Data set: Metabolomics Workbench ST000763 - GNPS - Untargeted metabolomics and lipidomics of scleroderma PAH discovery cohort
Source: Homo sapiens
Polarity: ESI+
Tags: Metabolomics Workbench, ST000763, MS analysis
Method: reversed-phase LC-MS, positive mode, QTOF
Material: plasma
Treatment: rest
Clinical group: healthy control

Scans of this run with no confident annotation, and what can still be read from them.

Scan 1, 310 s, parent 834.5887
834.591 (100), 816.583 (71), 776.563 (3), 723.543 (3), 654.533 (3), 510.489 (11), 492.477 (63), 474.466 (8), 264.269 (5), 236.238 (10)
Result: Tentatively the lipid Hex2Cer 32:1;O2 (C44H83NO13, [M+H]+).
Annotated peaks: 834.591 C44H84NO13+ precursor | 816.583 C44H82NO12+ (H2O lost) | 723.543 C42H75O9+ | 654.533 C38H72NO7+ | 510.489 C32H64NO3+ | 492.477 C32H62NO2+ | 474.466 C32H60NO+ | 264.269 C18H34N+ | 236.238 C16H30N+

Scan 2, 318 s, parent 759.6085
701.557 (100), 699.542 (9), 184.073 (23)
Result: Ranked ion formulas (unconfirmed): C42H83N2O9+, score 0.17.

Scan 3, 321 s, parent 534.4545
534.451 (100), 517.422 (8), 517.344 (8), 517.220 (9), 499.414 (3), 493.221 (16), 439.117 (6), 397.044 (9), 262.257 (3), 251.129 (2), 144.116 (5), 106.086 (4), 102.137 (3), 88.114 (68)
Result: Tentative composition C33H60NO4+. A better scan would help confirm this.

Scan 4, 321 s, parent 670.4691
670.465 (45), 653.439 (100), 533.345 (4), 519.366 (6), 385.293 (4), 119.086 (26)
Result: C40H64NO7+; most likely C40H60O7 as [M+NH4]+. No structure assigned.
Structure candidates for C40H60O7 [M+NH4]+, most likely first: CCCCCCCCCCCCCCCCCC(=O)OCC(O)C1OC(c2ccc(C)cc2)OC2COC(c3ccc(C)cc3)OC21, p=0.30 | CCCCCCCCCCCCCCCCCC(=O)OCC(O)C1OC(c2ccc(C)c(C)c2)OC2COC(c3ccccc3)OC21 (in silico), p=0.03 | CCCCCCCCCCCCCCCC(=O)OCC(O)C1OC(c2ccc(CC)cc2)OC2COC(c3ccc(CC)cc3)OC21 (in silico), p=0.03 | not listed, p=0.64
Annotated peaks: 670.465 C40H64NO7+ precursor | 653.439 C40H61O7+ (NH3 lost) | 533.345 C31H49O7+ | 519.366 C31H51O6+ | 119.086 C9H11+

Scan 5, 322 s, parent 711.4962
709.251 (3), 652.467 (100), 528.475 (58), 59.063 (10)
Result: Tentative composition C42H67N2O7+. Another ion of the same compound would help confirm this.
Annotated peaks: 652.467 C41H64O6+•

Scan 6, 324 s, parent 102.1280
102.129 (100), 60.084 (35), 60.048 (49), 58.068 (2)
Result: Tentative composition C6H16N+.

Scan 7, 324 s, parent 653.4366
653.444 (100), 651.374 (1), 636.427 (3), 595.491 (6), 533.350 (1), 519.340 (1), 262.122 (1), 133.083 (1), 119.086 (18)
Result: Tentative composition C40H61O7+. Another ion of the same compound would help confirm this.
Annotated peaks: 653.444 C40H61O7+ precursor | 533.350 C31H49O7+ | 119.086 C9H11+

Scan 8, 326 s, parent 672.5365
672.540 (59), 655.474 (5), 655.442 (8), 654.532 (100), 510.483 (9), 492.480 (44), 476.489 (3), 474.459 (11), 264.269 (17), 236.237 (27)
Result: Probably HexCer 32:1;O2, C38H73NO8, as [M+H]+.
Annotated peaks: 672.540 C38H74NO8+ precursor | 654.532 C38H72NO7+ (H2O lost) | 492.480 C32H62NO2+ | 264.269 C18H34N+ | 236.237 C16H30N+

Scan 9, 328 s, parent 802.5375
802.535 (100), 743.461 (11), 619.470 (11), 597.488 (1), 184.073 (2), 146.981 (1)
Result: Probably PC 36:5, C44H78NO8P, as [M+Na]+.
Annotated peaks: 802.535 C44H78NNaO8P+ precursor | 743.461 C41H69NaO8P+ (C3H9N lost) | 146.981 C2H5NaO4P+

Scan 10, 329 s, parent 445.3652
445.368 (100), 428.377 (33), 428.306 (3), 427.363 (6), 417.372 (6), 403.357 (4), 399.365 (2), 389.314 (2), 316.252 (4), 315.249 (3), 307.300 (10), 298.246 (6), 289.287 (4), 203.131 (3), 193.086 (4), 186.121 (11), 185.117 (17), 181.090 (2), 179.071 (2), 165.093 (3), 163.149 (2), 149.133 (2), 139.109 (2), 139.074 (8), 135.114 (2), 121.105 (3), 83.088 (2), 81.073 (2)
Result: Tentative composition C29H49O3+. A better scan would help confirm this.

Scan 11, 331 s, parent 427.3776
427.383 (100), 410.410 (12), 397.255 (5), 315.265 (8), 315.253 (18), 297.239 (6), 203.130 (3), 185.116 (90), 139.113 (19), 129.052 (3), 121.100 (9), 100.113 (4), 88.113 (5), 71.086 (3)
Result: Ranked ion formulas (unconfirmed): C26H51O4+, score 0.68. If right, neutral C26H50O4, [M+H]+. Assuming C26H51O4+: main product ions: 315.253 C18H35O4+, 185.116 C10H17O3+, 139.113 C9H15O+.

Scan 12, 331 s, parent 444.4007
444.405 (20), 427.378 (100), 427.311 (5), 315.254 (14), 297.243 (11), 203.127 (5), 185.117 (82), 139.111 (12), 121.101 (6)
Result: Tentative composition C26H54NO4+. A better scan would help confirm this.
Structure candidates for C26H50O4 [M+NH4]+, most likely first: Dioctyl sebacate, CCCCCCCCOC(=O)CCCCCCCCC(=O)OCCCCCCCC, p=0.19 | bis(6-methylheptyl) decanedioate, CC(C)CCCCCOC(=O)CCCCCCCCC(=O)OCCCCCC(C)C, p=0.04 | not listed, p=0.77
Annotated peaks: 444.405 C26H54NO4+ precursor | 427.378 C26H51O4+ (NH3 lost) | 315.254 C18H35O4+ | 203.127 C10H19O4+ | 185.117 C10H17O3+ | 121.101 C9H13+

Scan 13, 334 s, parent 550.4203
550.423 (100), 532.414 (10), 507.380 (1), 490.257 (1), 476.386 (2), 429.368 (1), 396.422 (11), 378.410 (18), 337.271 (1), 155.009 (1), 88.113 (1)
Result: Tentative composition C29H61NO6P+. A better scan would help confirm this.
Annotated peaks: 550.423 C29H61NO6P+ precursor | 532.414 C29H59NO5P+ (H2O lost) | 476.386 C26H55NO4P+ (C3H6O2 lost) | 396.422 C26H54NO+ | 378.410 C26H52N+

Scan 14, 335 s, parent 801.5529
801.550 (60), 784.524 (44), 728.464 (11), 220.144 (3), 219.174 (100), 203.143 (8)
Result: [M+NH4]+ of C48H69N3O6; best candidate, uncertain: Irganox 3114, CC(C)(C)c1cc(Cn2c(=O)n(Cc3cc(C(C)(C)C)c(O)c(C(C)(C)C)c3)c(=O)n(Cc3cc(C(C)(C)C)c(O)c(C(C)(C)C)c3)c2=O)cc(C(C)(C)C)c1O.
Structure candidates for C48H69N3O6 [M+NH4]+, most likely first: Irganox 3114, CC(C)(C)c1cc(Cn2c(=O)n(Cc3cc(C(C)(C)C)c(O)c(C(C)(C)C)c3)c(=O)n(Cc3cc(C(C)(C)C)c(O)c(C(C)(C)C)c3)c2=O)cc(C(C)(C)C)c1O, p=0.66 | not listed, p=0.34
Annotated peaks: 801.550 C48H73N4O6+ precursor | 784.524 C48H70N3O6+ (NH3 lost) | 728.464 C44H62N3O6+ (C4H11N lost) | 219.174 C15H23O+ | 203.143 C14H19O+

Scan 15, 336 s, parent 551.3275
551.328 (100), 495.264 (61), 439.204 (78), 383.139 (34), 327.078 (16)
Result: [M+H]+ of C34H47O4P; best candidate, uncertain: bis(2,4-ditert-butylphenyl) phenyl phosphate, CC(C)(C)c1ccc(OP(=O)(Oc2ccccc2)Oc2ccc(C(C)(C)C)cc2C(C)(C)C)c(C(C)(C)C)c1.
Structure candidates for C34H47O4P [M+H]+, most likely first: bis(2,4-ditert-butylphenyl) phenyl phosphate, CC(C)(C)c1ccc(OP(=O)(Oc2ccccc2)Oc2ccc(C(C)(C)C)cc2C(C)(C)C)c(C(C)(C)C)c1, p=0.55 | not listed, p=0.45
Annotated peaks: 551.328 C34H48O4P+ precursor | 495.264 C30H40O4P+ (C4H8 lost) | 439.204 C26H32O4P+ | 383.139 C22H24O4P+ | 327.078 C18H16O4P+

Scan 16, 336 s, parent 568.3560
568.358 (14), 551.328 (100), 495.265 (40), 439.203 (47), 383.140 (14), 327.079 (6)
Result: C34H51NO4P+; most likely C34H47O4P as [M+NH4]+. No structure assigned.
Structure candidates for C34H47O4P [M+NH4]+, most likely first: bis(2,4-ditert-butylphenyl) phenyl phosphate, CC(C)(C)c1ccc(OP(=O)(Oc2ccccc2)Oc2ccc(C(C)(C)C)cc2C(C)(C)C)c(C(C)(C)C)c1, p=0.22 | CC(C)(C)c1ccc(OP(=O)(Oc2ccc(C(C)(C)C)cc2)Oc2ccc(C(C)(C)C)cc2C(C)(C)C)cc1 (in silico), p=0.12 | not listed, p=0.66
Annotated peaks: 568.358 C34H51NO4P+ precursor | 551.328 C34H48O4P+ (NH3 lost) | 495.265 C30H40O4P+ (C4H11N lost) | 439.203 C26H32O4P+ | 383.140 C22H24O4P+ | 327.079 C18H16O4P+

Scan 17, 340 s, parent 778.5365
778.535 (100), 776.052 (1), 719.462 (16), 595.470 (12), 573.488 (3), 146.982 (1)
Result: Tentative composition C42H78NNaO8P+.
Annotated peaks: 778.535 C42H78NNaO8P+ precursor | 719.462 C39H69NaO8P+ (C3H9N lost) | 146.982 C2H5NaO4P+

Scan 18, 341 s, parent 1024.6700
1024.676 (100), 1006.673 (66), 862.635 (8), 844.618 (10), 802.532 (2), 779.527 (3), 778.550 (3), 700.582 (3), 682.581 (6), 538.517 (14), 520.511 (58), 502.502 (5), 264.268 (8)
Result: Tentatively iGb3Cer d18:1/16:0, CCCCCCCCCCCCCC=CC(O)C(COC1OC(CO)C(OC2OC(CO)C(O)C(OC3OC(CO)C(O)C(O)C3O)C2O)C(O)C1O)NC(=O)CCCCCCCCCCCCCCC or a related isomer (C52H97NO18, [M+H]+).
Structure candidates for C52H97NO18 [M+H]+, most likely first: CCCCCCCCCCCCCC=CC(O)C(COC1OC(CO)C(OC2OC(CO)C(OC3OC(CO)C(O)C(O)C3O)C(O)C2O)C(O)C1O)NC(=O)CCCCCCCCCCCCCCC, p=0.27 | iGb3Cer d18:1/16:0, CCCCCCCCCCCCCC=CC(O)C(COC1OC(CO)C(OC2OC(CO)C(O)C(OC3OC(CO)C(O)C(O)C3O)C2O)C(O)C1O)NC(=O)CCCCCCCCCCCCCCC, p=0.07 | CCCCCCCCCCCCCC=CC(O)C(COC1OC(COC2OC(COC3OC(CO)C(O)C(O)C3O)C(O)C(O)C2O)C(O)C(O)C1O)NC(=O)CCCCCCCCCCCCCCC, p=0.04 | not listed, p=0.62
Annotated peaks: 1024.676 C52H98NO18+ precursor | 1006.673 C52H96NO17+ (H2O lost) | 862.635 C50H88NO10+ | 844.618 C46H86NO12+ | 502.502 C34H64NO+ | 264.268 C18H34N+

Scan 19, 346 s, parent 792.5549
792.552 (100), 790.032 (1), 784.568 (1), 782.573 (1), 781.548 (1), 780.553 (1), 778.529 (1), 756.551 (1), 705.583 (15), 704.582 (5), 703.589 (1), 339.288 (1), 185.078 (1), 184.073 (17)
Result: The ion is C45H79NO8P+.
